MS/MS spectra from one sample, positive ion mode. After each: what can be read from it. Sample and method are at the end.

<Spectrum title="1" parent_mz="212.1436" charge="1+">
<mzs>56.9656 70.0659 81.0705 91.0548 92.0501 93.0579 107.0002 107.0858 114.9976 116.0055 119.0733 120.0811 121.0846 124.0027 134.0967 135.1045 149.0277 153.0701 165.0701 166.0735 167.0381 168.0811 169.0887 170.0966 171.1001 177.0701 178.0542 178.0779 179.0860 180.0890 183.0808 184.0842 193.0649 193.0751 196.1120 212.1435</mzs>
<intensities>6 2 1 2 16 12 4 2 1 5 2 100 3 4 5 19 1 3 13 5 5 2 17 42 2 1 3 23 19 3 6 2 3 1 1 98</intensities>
<label>"" "" "" "" "C6H6N+" "C6H7N+•" "" "" "" "" "" "C8H10N+ (C7H8 lost)" "" "" "C9H12N+ (C6H6 lost)" "C9H13N+•" "" "" "" "" "" "" "C12H11N+•" "C12H12N+ (C3H6 lost)" "" "" "" "" "" "" "" "" "" "" "" "C15H18N+ (precursor)"</label>
</Spectrum>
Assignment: [M+H]+ of C15H17N; best candidate, uncertain: N-phenyl-4-propan-2-ylaniline, CC(C)c1ccc(Nc2ccccc2)cc1. Class: Benzene and substituted derivatives. Retention time: 11.5 min. Collision energy 55.
Structure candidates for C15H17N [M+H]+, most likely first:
- N-phenyl-4-propan-2-ylaniline, CC(C)c1ccc(Nc2ccccc2)cc1 64%
- not listed 36%

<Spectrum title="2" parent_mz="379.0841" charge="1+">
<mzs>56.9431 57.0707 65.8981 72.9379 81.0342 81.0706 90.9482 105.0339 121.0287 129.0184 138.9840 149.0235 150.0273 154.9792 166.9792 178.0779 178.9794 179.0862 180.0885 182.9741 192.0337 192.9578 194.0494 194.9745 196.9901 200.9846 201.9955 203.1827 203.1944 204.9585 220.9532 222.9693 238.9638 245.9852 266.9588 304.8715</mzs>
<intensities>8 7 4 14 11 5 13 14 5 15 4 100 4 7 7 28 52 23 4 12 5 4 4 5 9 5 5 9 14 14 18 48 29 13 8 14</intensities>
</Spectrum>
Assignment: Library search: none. No formula scored well. Small ions: 149.0235 C8H5O3+, 81.0342 C5H5O+. Retention time: 11.5 min. Collision energy 55.

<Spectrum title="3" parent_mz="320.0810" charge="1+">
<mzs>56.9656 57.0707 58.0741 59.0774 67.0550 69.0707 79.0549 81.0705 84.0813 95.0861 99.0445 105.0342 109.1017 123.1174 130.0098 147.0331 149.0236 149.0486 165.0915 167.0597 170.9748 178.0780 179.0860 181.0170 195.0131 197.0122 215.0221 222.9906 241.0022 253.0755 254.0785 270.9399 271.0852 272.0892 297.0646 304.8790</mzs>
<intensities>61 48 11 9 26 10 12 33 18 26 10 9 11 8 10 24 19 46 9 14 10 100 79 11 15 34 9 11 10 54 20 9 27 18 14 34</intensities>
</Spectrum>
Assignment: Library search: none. No formula scored well. Small ions: 149.0236 C8H5O3+, 123.1174 C9H15+, 109.1017 C8H13+, 99.0445 C5H7O2+, 95.0861 C7H11+, 84.0813 C5H10N+, 81.0705 C6H9+, 79.0549 C6H7+, 67.0550 C5H7+. Retention time: 11.5 min. Collision energy 55.

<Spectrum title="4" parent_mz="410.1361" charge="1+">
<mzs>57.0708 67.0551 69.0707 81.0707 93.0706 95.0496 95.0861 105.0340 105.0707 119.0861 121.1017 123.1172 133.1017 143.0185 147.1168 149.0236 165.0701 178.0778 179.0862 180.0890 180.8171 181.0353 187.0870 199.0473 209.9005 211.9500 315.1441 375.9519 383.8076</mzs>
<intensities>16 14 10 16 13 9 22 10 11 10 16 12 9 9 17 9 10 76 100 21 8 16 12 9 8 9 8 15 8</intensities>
<label>"C4H9+" "C5H7+" "C5H9+" "C6H9+" "C7H9+" "C6H7O+" "C7H11+" "C7H5O+" "C8H9+" "C9H11+" "C9H13+" "" "C10H13+" "" "C11H15+" "C8H5O3+" "C13H9+" "C14H10+•" "C14H11+" "" "" "" "" "" "" "" "" "" ""</label>
</Spectrum>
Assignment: Ion formula probably C24H21NNaO4+. This ion alone may not settle the call. Retention time: 11.5 min. Collision energy 55.

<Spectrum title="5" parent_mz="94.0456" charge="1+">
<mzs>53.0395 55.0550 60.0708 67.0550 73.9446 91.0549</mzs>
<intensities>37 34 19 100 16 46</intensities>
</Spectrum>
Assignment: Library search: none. No formula scored well. Retention time: 11.5 min. Collision energy 55.

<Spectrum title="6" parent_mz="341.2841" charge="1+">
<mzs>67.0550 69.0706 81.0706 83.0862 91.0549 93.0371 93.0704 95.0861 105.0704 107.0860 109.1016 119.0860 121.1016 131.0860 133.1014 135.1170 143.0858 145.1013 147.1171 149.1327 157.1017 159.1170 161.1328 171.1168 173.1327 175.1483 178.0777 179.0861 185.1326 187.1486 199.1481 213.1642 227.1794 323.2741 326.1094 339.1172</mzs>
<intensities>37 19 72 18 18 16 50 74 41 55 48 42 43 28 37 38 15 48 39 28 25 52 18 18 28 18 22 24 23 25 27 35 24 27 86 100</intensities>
<label>"C5H7+" "C5H9+" "C6H9+" "C6H11+" "C7H7+" "" "C7H9+" "C7H11+" "C8H9+" "C8H11+" "C8H13+" "C9H11+" "C9H13+" "C10H11+" "C10H13+" "C10H15+" "C11H11+" "C11H13+" "C11H15+" "C11H17+" "C12H13+" "C12H15+" "C12H17+" "C13H15+" "C13H17+" "C13H19+" "" "" "C14H17+" "C14H19+" "C15H19+" "C16H21+" "" "C24H35+ (H2O lost)" "" ""</label>
</Spectrum>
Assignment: Composition C24H37O+; not identified further. Retention time: 11.5 min. Collision energy 55.
Structure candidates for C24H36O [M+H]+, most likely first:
- C#CCC(C)C1CCC2C3CC=C4CC(O)CCC4(C)C3CCC12C 11%
- not listed 89%

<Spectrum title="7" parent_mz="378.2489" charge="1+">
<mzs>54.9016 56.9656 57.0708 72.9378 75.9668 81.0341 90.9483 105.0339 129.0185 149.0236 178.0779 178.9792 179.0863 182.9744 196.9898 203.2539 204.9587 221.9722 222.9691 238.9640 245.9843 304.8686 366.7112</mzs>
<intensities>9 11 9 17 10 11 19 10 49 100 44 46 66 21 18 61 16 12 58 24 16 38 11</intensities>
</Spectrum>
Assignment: Composition C18H36NO7+; not identified further. This ion alone may not settle the call. Much of the strong signal is not assigned to this ion. Retention time: 11.5 min. Collision energy 55.

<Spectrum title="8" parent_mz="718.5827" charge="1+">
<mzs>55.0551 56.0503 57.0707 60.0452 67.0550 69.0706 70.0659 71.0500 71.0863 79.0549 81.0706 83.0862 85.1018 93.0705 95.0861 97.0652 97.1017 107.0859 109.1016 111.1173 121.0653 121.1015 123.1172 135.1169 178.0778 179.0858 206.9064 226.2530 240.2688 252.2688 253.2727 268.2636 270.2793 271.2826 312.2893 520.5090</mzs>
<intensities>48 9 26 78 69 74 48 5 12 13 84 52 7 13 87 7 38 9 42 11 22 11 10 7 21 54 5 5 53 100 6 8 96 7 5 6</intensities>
<label>"C4H7+" "C3H6N+" "C4H9+" "C2H6NO+" "C5H7+" "C5H9+" "C4H8N+" "C4H7O+" "C5H11+" "C6H7+" "C6H9+" "C6H11+" "C6H13+" "C7H9+" "C7H11+" "C6H9O+" "C7H13+" "C8H11+" "C8H13+" "C8H15+" "C8H9O+" "C9H13+" "C9H15+" "C10H15+" "C14H10+•" "C14H11+" "" "C15H32N+" "C16H34N+" "C17H34N+" "" "" "C17H36NO+" "" "" ""</label>
</Spectrum>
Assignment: Tentatively the lipid HexCer 34:0;O3 (C40H79NO9, [M+H]+). Retention time: 11.5 min. Collision energy 55.

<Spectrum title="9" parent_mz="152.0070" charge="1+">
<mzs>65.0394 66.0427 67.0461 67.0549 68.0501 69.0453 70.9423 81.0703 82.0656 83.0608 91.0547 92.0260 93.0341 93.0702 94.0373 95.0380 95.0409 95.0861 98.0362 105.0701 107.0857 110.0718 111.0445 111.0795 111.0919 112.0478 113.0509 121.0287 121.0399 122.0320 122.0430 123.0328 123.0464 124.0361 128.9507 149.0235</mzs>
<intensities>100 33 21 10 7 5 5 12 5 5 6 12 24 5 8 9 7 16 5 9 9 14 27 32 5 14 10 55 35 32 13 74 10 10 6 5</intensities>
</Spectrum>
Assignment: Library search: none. No formula scored well. Retention time: 11.6 min. Collision energy 55.

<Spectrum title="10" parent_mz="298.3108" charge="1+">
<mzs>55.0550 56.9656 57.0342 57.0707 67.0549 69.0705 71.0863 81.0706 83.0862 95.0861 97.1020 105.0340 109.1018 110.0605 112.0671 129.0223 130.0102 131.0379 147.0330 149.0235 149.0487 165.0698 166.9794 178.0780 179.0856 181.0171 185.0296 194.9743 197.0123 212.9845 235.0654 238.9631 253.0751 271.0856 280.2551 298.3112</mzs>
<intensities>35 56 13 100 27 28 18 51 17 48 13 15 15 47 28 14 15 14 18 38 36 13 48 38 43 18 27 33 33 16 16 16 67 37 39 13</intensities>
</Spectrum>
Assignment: Ion formula probably C19H40NO+. Much of the strong signal is not assigned to this ion. The spectrum may be mixed. Retention time: 11.5 min. Collision energy 55.

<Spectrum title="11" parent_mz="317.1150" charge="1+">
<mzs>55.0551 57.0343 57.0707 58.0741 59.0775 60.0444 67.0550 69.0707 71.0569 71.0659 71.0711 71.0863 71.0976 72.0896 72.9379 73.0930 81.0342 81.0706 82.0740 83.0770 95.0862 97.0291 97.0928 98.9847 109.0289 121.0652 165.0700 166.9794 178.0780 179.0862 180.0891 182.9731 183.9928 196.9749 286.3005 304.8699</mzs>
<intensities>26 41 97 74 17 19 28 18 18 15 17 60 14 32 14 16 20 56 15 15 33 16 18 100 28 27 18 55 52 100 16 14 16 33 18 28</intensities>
<label>"C4H7+" "C3H5O+" "C4H9+" "" "" "" "C5H7+" "C5H9+" "" "" "" "C5H11+" "" "" "" "" "C5H5O+" "C6H9+" "" "" "C7H11+" "C5H5O2+" "" "C2H4KO2+" "C6H5O2+" "C8H9O+" "C13H9+" "" "C14H10+•" "C14H11+" "" "" "C9H5KO2+•" "" "" ""</label>
</Spectrum>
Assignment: Tentatively Dibutyl phthalate, CCCCOC(=O)c1ccccc1C(=O)OCCCC or a related isomer (C16H22O4, [M+K]+). Class: Benzene and substituted derivatives. This ion alone may not settle the call. Retention time: 11.5 min. Collision energy 55.

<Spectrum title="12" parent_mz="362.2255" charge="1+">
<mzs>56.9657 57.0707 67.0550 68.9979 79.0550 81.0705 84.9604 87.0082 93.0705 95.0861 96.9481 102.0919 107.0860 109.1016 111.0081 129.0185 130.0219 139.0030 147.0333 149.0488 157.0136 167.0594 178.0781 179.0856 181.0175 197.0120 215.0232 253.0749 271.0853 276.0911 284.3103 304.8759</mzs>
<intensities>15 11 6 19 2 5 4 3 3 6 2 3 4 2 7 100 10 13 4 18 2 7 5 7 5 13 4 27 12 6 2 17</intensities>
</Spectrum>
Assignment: [M+H]+ of C18H32O7; best candidate, uncertain: Tributyl citrate, CCCCOC(=O)CC(O)(CC(=O)OCCCC)C(=O)OCCCC. The selected precursor is its M+1 isotope peak. Retention time: 11.6 min. Collision energy 55.

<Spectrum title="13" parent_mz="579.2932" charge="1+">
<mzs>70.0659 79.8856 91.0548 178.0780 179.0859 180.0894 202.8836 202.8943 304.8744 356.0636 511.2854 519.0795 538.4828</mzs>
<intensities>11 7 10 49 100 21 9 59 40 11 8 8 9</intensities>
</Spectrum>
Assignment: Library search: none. No formula scored well. Small ions: 91.0548 C7H7+, 70.0659 C4H8N+. Retention time: 11.5 min. Collision energy 55.

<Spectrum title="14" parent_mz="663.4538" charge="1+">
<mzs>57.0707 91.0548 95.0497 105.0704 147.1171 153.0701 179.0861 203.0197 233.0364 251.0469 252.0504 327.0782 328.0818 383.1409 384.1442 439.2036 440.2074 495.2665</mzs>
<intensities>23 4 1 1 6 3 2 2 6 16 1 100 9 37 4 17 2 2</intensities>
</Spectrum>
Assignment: Likely formula C42H63O4P ([M+H]+, ion C42H64O4P+). Retention time: 11.5 min. Collision energy 55.

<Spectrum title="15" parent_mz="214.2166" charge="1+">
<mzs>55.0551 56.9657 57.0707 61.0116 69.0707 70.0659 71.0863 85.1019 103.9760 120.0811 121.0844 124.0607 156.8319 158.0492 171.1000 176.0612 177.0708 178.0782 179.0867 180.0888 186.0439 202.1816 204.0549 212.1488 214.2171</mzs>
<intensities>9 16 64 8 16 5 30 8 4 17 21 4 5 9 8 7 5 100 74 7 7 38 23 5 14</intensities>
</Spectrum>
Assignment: Ion formula probably C13H28NO+. This spectrum alone may not be enough to confirm it. Much of the strong signal is not assigned to this ion. Retention time: 11.5 min. Collision energy 55.

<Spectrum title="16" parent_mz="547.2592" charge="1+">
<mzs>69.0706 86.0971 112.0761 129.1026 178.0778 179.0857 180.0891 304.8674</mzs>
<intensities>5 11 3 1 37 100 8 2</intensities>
<label>"C5H9+" "C5H12N+" "" "" "C14H10+•" "C14H11+" "" ""</label>
</Spectrum>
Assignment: Ion formula probably C35H35N2O4+. Retention time: 11.6 min. Collision energy 55.

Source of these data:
Organism or sample type: Bacteroides thetaiotaomicron
Acquired on: Thermo Q-Exactive HF
Material: microbial cells
Treatment: 13C-labelled inulin tracer
Strain: ATCC 29148
Method: Fmoc-derivatization-LC-HRMS
Time: 24 h
Title: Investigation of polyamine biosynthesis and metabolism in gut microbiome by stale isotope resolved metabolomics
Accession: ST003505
